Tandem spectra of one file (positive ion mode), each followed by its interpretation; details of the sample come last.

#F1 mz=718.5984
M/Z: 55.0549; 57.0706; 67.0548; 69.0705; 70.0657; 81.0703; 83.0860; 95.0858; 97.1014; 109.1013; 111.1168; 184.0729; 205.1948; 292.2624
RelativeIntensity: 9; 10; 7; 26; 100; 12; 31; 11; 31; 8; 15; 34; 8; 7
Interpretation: Low-mass fragments fit 111.1168 C8H15+, 109.1013 C8H13+, 97.1014 C7H13+, 95.0858 C7H11+. tR 54.7 min.

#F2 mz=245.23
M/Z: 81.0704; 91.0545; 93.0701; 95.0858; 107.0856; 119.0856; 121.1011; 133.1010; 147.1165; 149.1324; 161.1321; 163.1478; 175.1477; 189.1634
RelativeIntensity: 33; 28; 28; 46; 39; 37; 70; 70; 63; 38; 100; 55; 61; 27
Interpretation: No annotation. tR 54.8 min.

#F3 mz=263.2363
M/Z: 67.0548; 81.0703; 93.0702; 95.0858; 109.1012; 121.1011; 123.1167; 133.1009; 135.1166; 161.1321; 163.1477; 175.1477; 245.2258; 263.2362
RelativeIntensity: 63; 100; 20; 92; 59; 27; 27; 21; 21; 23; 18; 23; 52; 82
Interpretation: Low-mass fragments fit 163.1477 C12H19+, 161.1321 C12H17+, 135.1166 C10H15+, 133.1009 C10H13+, 123.1167 C9H15+, 109.1012 C8H13+, 95.0858 C7H11+, 93.0702 C7H9+. tR 54.8 min.

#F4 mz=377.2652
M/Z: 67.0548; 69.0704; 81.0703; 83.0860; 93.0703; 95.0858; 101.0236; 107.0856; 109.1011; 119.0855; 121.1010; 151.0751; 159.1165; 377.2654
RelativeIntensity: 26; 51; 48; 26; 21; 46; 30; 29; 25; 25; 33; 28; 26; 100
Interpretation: Low-mass fragments fit 159.1165 C12H15+, 151.0751 C9H11O2+, 119.0855 C9H11+, 109.1011 C8H13+, 107.0856 C8H11+, 101.0236 C4H5O3+, 95.0858 C7H11+. tR 54.8 min.

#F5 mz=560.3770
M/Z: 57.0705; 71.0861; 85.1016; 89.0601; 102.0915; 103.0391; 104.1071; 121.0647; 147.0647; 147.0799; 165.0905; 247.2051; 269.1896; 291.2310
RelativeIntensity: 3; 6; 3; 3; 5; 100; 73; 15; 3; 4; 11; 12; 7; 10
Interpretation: Low-mass fragments fit 121.0647 C8H9O+, 104.1071 C5H14NO+, 103.0391 C4H7O3+. Commonly read as 104.1071 (choline), though other structures fit. tR 54.8 min.

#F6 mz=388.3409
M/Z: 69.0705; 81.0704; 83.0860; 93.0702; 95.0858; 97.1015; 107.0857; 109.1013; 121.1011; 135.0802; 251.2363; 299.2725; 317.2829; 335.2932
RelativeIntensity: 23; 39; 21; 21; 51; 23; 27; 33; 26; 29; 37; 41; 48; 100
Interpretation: Low-mass fragments fit 135.0802 C9H11O+, 109.1013 C8H13+, 107.0857 C8H11+, 97.1015 C7H13+, 95.0858 C7H11+, 93.0702 C7H9+. tR 54.8 min.

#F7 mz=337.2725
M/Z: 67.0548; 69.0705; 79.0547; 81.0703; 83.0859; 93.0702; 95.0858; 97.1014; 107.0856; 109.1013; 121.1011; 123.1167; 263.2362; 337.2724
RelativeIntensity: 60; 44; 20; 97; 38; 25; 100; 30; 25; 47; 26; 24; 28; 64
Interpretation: Low-mass fragments fit 123.1167 C9H15+, 109.1013 C8H13+, 107.0856 C8H11+, 97.1014 C7H13+, 95.0858 C7H11+, 93.0702 C7H9+. tR 54.8 min.

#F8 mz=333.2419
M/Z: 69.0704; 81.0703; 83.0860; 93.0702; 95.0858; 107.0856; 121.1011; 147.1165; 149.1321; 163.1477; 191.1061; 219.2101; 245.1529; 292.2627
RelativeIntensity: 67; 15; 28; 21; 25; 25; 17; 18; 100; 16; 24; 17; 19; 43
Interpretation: Low-mass fragments fit 163.1477 C12H19+, 149.1321 C11H17+, 147.1165 C11H15+, 107.0856 C8H11+, 95.0858 C7H11+, 93.0702 C7H9+. tR 54.8 min.

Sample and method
Organism: Aspergillus wentii
Instrument: Q Exactive
Data set: FAC-MS A terreus
MassIVE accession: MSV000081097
